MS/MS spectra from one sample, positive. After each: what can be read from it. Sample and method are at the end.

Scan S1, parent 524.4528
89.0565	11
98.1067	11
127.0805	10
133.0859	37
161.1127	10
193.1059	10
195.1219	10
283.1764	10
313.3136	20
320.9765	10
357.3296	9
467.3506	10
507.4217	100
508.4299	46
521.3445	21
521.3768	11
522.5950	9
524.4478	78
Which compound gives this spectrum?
Ion formula probably C28H62NO7+. Eluted at 7.8 min.

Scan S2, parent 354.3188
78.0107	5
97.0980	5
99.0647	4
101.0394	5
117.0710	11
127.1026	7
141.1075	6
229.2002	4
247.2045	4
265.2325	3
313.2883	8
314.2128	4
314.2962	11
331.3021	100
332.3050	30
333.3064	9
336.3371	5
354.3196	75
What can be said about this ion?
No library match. Formula: undetermined. Fragments with one fitting formula: 117.0710 C9H9+, 101.0394 C8H5+. Eluted at 7.9 min.

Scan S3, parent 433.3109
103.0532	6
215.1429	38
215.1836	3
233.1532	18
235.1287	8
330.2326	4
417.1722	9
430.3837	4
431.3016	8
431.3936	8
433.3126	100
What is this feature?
Ion formula probably C30H41O2+. Confidence 0.51. Eluted at 7.9 min.
Peak formulas, by exact mass: 103.0532: C8H7+; 215.1429: C15H19O+; 233.1532: C15H21O2+; 330.2326: C25H30+•; 433.3126: precursor

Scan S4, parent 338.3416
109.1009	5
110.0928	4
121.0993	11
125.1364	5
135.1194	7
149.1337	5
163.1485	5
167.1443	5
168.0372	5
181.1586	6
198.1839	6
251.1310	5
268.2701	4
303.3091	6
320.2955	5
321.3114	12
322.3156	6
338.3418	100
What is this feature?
Composition C22H44NO+; not identified further. A better scan would help confirm this. Eluted at 8.3 min.

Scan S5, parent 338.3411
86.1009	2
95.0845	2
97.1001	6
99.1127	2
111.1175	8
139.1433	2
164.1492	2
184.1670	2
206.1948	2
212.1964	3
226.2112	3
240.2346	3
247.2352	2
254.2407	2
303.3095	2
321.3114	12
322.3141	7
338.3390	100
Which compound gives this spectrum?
Composition C22H44NO+; not identified further. Eluted at 8.3 min.

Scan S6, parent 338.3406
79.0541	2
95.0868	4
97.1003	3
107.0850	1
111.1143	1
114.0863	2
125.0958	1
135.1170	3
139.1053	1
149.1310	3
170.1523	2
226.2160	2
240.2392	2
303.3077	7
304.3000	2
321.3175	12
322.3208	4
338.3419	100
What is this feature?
Composition C22H44NO+; not identified further. A better scan would help confirm this. Eluted at 8.3 min.

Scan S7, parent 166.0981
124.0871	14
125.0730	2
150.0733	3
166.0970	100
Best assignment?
Ion C8H12N3O+, likely [M+H]+ of C8H11N3O; structure open. A better scan would help confirm this. Confidence 0.74. Eluted at 8.3 min.
Peak formulas, by exact mass: 124.0871: C6H10N3+ loss of C2H2O; 166.0970: precursor

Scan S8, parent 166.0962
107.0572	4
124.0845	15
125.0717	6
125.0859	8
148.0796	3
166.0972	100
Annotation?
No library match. Formula: undetermined. Neutral losses: C2H2O to 124.0845. Eluted at 8.5 min.

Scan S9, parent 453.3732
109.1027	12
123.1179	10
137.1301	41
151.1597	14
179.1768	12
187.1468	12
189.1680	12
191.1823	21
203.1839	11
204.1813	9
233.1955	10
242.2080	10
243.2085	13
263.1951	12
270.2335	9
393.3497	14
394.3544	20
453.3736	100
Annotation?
Ion formula probably C31H49O2+. Much of the strong signal is not assigned to this ion. Eluted at 8.8 min.

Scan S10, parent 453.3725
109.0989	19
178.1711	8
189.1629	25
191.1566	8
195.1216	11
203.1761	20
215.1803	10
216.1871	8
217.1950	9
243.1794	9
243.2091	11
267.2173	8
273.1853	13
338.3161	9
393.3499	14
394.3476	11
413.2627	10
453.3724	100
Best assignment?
Composition C31H49O2+; not identified further. Eluted at 8.8 min.

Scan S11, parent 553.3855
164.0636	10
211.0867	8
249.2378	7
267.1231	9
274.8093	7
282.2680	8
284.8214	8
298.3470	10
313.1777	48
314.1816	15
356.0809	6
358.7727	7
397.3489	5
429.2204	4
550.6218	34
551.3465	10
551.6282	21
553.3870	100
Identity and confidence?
Ion formula probably C33H54NaO5+. A better scan would help confirm this. Eluted at 8.9 min.

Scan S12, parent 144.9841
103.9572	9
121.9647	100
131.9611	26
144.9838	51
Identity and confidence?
Reads as chromium adduct ion (CrC2H7NO3+). Confidence 0.86. Eluted at 9.2 min.

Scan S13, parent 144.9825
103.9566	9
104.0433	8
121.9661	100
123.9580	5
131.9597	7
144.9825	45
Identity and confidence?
Likely inorganic or metal-containing ion. Confidence 0.80. Eluted at 9.4 min.

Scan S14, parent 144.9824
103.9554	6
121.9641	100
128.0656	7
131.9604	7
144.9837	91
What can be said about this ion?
Ion formula probably C5H2N2NaS+. Eluted at 9.4 min.

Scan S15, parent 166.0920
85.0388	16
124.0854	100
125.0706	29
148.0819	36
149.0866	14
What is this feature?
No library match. Formula: undetermined. Neutral losses: H2O to 148.0819. Eluted at 9.5 min.

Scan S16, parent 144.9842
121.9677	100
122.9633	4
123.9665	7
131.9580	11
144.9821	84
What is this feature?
Ion formula probably C5H2N2NaS+. This spectrum alone may not be enough to confirm it. Much of the strong signal is not assigned to this ion. Eluted at 9.6 min.

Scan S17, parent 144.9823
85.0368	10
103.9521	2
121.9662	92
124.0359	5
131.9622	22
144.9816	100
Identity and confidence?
Ion formula probably C5H2N2NaS+. A better scan would help confirm this. Much of the strong signal is not assigned to this ion. Eluted at 9.7 min.

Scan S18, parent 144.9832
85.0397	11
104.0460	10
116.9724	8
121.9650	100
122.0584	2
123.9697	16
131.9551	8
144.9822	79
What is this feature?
Ion formula probably C5H2N2NaS+. A better scan would help confirm this. Much of the strong signal is not assigned to this ion. Eluted at 9.8 min.

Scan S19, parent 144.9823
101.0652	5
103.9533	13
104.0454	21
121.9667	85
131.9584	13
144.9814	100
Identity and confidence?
Likely inorganic or metal-containing ion. Confidence 0.80. Eluted at 9.8 min.

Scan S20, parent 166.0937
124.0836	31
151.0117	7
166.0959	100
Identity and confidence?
Ion formula probably C6H13N3NaO+. A better scan would help confirm this. Confidence 0.54. Eluted at 9.8 min.
Peak formulas, by exact mass: 124.0836: C4H11N3Na+ loss of C2H2O; 166.0959: precursor

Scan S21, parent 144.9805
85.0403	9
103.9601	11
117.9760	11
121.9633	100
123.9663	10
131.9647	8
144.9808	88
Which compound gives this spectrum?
Likely inorganic or metal-containing ion. Confidence 0.80. Eluted at 9.9 min.

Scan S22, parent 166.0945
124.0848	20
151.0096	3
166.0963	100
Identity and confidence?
Ion formula probably C6H13N3NaO+. A better scan would help confirm this. Confidence 0.63. Eluted at 9.9 min.
Peak formulas, by exact mass: 124.0848: C4H11N3Na+ loss of C2H2O; 166.0963: precursor

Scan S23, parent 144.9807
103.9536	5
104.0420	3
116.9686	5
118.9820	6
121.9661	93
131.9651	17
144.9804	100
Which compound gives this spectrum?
Ion formula probably C2H7ClO3P+. A better scan would help confirm this. Much of the strong signal is not assigned to this ion. Eluted at 9.9 min.

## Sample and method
Sample origin: Homo sapiens
MS platform: maXis
Preparation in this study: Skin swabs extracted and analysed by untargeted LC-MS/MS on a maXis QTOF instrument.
Sample metadata: material: skin swab; clinical group: healthy
Project: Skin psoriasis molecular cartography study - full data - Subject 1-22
